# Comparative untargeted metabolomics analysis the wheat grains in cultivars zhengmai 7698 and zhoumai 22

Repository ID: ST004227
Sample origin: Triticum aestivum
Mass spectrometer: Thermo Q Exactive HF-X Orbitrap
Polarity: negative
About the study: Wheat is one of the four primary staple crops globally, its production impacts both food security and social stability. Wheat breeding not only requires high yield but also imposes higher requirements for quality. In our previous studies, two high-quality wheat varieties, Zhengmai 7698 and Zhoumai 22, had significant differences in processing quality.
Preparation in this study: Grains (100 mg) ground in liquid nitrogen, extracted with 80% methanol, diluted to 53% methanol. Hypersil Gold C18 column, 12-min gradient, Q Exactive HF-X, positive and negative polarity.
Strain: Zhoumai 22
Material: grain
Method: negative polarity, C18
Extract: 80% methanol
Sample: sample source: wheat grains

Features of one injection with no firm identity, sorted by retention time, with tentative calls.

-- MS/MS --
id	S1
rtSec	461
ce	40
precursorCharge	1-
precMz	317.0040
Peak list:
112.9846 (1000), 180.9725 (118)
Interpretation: Tentative formulas, best first: C8H14ClN2O5S2- 0.09. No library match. The spectrum may be mixed.

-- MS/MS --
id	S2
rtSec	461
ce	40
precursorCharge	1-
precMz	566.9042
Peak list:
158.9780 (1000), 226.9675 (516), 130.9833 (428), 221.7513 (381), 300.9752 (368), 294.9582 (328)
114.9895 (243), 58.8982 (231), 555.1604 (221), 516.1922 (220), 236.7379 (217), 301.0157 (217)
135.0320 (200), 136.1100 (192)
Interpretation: Likely inorganic or metal-containing ion. (p = 0.65) The spectrum may be mixed.

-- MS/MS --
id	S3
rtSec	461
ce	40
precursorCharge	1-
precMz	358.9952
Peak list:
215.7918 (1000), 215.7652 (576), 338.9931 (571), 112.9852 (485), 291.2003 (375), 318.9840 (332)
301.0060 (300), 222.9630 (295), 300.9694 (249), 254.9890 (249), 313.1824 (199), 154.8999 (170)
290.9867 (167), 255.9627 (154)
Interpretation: Likely inorganic or metal-containing ion. (p = 0.65) The spectrum may be mixed.

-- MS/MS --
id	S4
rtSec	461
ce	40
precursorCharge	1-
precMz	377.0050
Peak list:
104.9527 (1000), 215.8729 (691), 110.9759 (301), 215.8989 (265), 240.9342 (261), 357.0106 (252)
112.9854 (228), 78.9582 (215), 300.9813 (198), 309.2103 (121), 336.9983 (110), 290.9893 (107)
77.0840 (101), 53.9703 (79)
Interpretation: Likely inorganic or metal-containing ion. (p = 0.65) The spectrum may be mixed.

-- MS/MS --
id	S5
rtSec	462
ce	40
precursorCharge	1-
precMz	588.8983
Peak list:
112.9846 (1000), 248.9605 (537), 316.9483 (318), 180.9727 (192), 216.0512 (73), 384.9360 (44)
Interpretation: Likely inorganic or metal-containing ion. (p = 0.80)

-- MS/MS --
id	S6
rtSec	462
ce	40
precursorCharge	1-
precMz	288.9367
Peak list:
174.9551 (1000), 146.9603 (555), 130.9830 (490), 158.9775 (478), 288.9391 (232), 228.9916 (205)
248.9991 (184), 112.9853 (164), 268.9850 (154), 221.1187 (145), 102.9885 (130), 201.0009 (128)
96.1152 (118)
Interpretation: Likely inorganic or metal-containing ion. (p = 0.80) The spectrum may be mixed.

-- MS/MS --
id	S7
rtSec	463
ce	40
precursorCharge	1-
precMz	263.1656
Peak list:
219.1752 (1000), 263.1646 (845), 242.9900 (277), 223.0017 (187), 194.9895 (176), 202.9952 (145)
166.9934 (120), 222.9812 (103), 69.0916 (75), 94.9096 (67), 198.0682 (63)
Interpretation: Ion formula probably C16H23O3-. This spectrum alone may not be enough to confirm it.

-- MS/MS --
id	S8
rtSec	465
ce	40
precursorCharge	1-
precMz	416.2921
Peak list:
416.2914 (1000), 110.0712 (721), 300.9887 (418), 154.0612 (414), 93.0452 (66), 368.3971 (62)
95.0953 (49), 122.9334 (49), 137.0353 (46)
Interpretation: C24H38N3O3-; most likely C24H39N3O3 as [M-H]-. No structure assigned. Likely class: Carboxylic acids and derivatives. (p = 0.84).
Annotated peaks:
  416.2914 C24H38N3O3- precursor
  154.0612 C6H8N3O2-
  137.0353 C6H5N2O2-
  110.0712 C5H8N3-
  93.0452 C5H5N2-

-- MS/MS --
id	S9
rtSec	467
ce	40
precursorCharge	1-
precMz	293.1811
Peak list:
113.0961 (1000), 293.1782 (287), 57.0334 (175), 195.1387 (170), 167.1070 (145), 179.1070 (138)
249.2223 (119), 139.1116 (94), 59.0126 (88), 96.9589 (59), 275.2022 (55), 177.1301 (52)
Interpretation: No formula scored well. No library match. The spectrum may be mixed.

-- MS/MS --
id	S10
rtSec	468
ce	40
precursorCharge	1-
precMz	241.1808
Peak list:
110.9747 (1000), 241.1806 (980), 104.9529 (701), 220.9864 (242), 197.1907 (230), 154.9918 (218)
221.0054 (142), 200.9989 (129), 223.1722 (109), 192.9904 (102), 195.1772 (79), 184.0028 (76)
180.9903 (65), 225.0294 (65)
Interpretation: Ion formula probably C14H25O3-. This spectrum alone may not be enough to confirm it. Much of the strong signal is not assigned to this ion. The spectrum may be mixed.

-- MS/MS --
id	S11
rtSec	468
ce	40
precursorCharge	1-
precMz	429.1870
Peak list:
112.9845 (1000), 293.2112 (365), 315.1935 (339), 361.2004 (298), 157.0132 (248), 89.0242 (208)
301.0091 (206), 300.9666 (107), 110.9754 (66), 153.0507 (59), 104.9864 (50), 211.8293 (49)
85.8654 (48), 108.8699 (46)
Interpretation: No formula scored well. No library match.

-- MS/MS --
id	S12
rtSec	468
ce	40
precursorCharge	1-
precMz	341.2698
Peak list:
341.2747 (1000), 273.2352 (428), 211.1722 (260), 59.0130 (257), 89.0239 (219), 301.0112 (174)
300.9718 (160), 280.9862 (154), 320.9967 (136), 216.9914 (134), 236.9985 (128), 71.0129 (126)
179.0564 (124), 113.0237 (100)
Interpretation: No formula scored well. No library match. The spectrum may be mixed.

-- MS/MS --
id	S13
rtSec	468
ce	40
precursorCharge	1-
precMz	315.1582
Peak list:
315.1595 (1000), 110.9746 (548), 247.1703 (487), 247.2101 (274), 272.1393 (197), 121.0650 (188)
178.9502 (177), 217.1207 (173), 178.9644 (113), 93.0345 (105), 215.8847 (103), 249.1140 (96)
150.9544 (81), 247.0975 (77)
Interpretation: No formula scored well. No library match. The spectrum may be mixed.

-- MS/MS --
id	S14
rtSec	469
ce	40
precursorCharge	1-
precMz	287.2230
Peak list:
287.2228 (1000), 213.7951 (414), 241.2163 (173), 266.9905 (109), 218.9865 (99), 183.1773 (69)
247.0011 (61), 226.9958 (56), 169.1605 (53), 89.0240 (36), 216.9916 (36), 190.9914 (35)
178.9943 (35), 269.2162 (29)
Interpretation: Precursor loses CH2O2 to 241.2163. No formula scored well. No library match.

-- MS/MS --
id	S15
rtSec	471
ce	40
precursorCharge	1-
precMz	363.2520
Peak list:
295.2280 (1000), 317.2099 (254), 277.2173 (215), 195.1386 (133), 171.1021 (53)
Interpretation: Ion formula probably C20H36NaO4-. Another ion of the same compound would help confirm this. The spectrum may be mixed.
